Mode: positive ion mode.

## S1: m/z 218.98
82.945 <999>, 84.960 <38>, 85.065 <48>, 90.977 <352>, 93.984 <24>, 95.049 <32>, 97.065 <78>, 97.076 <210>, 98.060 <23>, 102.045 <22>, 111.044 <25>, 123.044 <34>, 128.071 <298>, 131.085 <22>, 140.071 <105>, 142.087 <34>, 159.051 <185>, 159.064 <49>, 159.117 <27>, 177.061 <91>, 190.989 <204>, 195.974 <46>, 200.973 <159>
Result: Likely inorganic or metal-containing ion. A better scan would help confirm this. Eluted at 0.6 min.

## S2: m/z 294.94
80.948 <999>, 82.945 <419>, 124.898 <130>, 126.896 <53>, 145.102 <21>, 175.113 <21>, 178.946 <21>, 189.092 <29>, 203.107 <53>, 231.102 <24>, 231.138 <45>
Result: Likely inorganic or metal-containing ion. A better scan would help confirm this. Eluted at 0.6 min.

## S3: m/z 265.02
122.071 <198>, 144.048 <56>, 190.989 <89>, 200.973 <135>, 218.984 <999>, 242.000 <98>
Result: Likely inorganic or metal-containing ion. A better scan would help confirm this. Eluted at 0.6 min.

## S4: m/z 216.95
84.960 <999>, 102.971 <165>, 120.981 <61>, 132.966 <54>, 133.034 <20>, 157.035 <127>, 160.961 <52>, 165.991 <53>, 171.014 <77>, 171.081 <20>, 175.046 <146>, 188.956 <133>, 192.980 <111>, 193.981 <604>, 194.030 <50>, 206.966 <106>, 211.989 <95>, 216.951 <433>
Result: Likely inorganic or metal-containing ion. Eluted at 0.5 min.

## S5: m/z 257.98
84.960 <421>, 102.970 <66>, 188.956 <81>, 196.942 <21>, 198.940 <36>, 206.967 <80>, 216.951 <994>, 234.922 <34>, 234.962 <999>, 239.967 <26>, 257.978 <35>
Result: Likely inorganic or metal-containing ion. Eluted at 0.6 min.

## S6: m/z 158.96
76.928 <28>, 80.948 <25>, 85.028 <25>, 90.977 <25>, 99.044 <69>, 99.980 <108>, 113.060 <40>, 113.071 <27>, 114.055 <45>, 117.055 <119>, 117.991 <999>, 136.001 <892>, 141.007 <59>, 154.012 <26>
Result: Likely inorganic or metal-containing ion. A better scan would help confirm this. Eluted at 0.6 min.

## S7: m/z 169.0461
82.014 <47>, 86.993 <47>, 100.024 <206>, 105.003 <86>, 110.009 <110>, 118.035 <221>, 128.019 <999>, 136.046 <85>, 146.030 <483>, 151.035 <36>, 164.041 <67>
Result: Probably not a sample metabolite as such: magnesium adduct ion, MgC5H9N2O3+. Eluted at 0.6 min.

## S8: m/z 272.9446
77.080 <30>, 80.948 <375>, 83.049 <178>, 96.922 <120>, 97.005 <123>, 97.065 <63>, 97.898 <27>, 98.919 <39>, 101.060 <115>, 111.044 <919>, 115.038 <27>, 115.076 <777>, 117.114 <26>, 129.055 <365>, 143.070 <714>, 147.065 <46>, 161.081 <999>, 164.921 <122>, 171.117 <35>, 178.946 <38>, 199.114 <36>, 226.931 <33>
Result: Likely inorganic or metal-containing ion. A better scan would help confirm this. Eluted at 0.6 min.

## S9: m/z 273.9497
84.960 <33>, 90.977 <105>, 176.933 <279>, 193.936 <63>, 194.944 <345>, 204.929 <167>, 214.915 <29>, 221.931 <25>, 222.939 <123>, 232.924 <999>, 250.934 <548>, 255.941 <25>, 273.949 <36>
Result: Likely inorganic or metal-containing ion. Eluted at 0.6 min.

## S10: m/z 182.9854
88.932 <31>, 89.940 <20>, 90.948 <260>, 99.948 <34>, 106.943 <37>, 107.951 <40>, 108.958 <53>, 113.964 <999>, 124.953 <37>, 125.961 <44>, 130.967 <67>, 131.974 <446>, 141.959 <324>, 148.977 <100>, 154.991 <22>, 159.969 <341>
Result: Probably not a sample metabolite as such: iron adduct ion, FeC5H7N2O2+. Eluted at 0.5 min.

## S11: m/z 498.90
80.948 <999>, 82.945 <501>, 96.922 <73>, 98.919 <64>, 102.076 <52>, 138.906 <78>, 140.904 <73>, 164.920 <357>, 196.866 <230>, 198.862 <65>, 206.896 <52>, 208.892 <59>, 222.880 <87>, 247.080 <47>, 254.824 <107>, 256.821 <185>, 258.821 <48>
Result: Likely inorganic or metal-containing ion. Eluted at 0.6 min.

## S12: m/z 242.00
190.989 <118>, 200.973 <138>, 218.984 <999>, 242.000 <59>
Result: Likely inorganic or metal-containing ion. Eluted at 0.6 min.

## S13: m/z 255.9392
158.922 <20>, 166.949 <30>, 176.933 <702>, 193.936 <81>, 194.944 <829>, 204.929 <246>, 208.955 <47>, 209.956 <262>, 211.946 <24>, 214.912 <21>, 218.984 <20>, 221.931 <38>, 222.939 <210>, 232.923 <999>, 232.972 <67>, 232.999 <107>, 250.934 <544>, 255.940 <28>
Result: Likely inorganic or metal-containing ion. Eluted at 0.5 min.

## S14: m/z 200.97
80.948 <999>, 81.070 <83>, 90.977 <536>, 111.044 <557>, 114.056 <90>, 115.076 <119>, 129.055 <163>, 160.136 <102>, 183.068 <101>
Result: Likely inorganic or metal-containing ion. A better scan would help confirm this. Eluted at 0.6 min.

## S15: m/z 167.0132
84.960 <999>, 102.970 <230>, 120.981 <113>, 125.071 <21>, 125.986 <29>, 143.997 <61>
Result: Likely inorganic or metal-containing ion. Eluted at 0.5 min.

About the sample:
Source given for the study: environmental samples
Mass spectrometer: Q Exactive
This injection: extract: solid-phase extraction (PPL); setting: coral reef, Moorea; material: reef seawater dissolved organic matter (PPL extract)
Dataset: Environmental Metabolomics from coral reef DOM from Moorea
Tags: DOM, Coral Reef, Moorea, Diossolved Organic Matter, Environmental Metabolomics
